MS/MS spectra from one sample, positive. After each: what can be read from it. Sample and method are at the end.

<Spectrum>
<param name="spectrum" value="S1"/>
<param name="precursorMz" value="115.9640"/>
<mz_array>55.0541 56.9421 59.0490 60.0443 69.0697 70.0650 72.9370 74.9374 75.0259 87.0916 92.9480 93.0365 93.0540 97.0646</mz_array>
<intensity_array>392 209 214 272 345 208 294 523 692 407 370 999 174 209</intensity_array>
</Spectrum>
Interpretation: No confident match or formula. RT = 0.1 min Energy setting: 35.

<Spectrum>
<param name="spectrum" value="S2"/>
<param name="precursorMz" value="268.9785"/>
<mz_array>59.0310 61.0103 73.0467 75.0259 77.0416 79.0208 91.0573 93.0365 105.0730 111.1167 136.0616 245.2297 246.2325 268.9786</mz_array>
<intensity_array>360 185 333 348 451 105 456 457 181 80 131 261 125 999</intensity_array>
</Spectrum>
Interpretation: No annotation. The spectrum may be mixed. RT = 0.4 min Energy setting: 35.

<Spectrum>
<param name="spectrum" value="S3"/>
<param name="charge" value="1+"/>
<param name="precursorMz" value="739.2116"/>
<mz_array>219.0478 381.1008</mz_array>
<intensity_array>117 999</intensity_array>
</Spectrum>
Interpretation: Tentatively Lactobionic acid, O=C(O)C(O)C(O)C(OC1OC(CO)C(O)C(O)C1O)C(O)CO or a related isomer (C12H22O12, [2M+Na]+). Another ion of the same compound would help confirm this. Confidence 0.57. RT = 1.1 min Energy setting: 35.
Peaks:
381.1008 = C12H22NaO12+
219.0478 = C6H12NaO7+

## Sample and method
Sample origin: Homo sapiens
MS platform: Thermo Orbitrap Fusion Lumos Tribrid
Method: reversed-phase positive mode
Clinical group: leukemia
Material: pre-infusion CD19 CAR-T cells
This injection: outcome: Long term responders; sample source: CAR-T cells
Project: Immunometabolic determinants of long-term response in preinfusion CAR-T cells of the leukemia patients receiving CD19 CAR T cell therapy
